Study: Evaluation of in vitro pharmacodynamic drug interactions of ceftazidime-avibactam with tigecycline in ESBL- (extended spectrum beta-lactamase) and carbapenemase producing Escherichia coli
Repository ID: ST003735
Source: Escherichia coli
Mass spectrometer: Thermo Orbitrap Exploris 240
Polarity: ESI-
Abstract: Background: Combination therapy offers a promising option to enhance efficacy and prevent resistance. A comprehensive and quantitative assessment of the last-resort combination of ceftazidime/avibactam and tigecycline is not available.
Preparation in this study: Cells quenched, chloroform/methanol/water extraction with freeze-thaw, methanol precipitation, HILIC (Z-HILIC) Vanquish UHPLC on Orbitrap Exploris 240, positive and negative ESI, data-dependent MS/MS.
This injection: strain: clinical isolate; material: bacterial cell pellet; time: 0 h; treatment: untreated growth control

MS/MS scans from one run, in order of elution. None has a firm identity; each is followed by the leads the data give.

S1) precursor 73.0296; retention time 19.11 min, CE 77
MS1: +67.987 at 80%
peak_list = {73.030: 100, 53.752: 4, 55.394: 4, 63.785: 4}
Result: Best ion formula, uncertain: C3H5O2-. A better scan would help confirm this.

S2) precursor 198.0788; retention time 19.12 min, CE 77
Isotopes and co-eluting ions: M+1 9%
peak_list = {65.015: (100, "C3HN2-"), 171.069: (99, "C9H7N4-"), 179.986: 96, 156.058: (67, "C9H6N3-"), 126.111: 63}
Result: Likely formula C10H9N5 ([M-H]-, ion C10H8N5-). A better scan would help confirm this.

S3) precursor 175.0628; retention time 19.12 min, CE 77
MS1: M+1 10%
peak_list = {156.944: 100, 65.015: (66, "C3HN2-"), 66.010: 63, 133.041: (56, "C7H5N2O-"), 134.036: (50, "C6H4N3O-")}
Result: Likely formula C8H8N4O ([M-H]-, ion C8H7N4O-). A better scan would help confirm this.
Ranked candidates for C8H8N4O [M-H]-: O=c1c2c(nc3nc[nH]n13)CCC2: 0.10; none of these: 0.90

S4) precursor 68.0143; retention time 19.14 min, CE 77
peak_list = {68.014: (100, "C3H2NO- (precursor)"), 50.004: (72, "C3N-"), 47.170: 4, 56.611: 3, 54.594: 3, 41.722: 3}
Result: Likely formula C3H3NO ([M-H]-, ion C3H2NO-). A better scan would help confirm this.

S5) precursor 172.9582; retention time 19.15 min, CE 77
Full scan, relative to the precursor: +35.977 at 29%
peak_list = {154.948: (100, "C2H3O4S2-"), 76.970: (33, "CHO2S-"), 136.937: (4, "C2HO3S2-"), 57.392: 4, 49.733: 3}
Result: Best ion formula, uncertain: C2H5O5S2-. A better scan would help confirm this.

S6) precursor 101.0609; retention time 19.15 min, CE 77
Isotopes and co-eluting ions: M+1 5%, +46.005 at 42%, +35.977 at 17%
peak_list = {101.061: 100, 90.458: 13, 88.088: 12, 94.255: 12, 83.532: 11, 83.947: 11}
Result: Composition C5H9O2-; not identified further. A better scan would help confirm this.

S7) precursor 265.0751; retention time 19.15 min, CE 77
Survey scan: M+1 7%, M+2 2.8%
peak_list = {59.014: (100, "C2H3O2-"), 96.960: (28, "HO4S-"), 56.745: 5, 55.754: 5, 151.696: 5, 123.741: 5, 223.685: 4, 54.504: 4}
Result: Best ion formula, uncertain: C10H17O6S-. A better scan would help confirm this.

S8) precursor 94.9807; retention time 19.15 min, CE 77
peak_list = {76.970: (100, "CHO2S-"), 94.981: (47, "CH3O3S- (precursor)"), 50.004: 5, 68.014: 5, 44.014: 4, 41.999: 4, 59.968: 3}
Result: Composition CH3O3S-; not identified further. A better scan would help confirm this.
Ranked candidates for CH4O3S [M-H]-: Methanesulfonic acid, CS(=O)(=O)O: 0.21; C=S(=O)(O)O: 0.04; none of these: 0.75
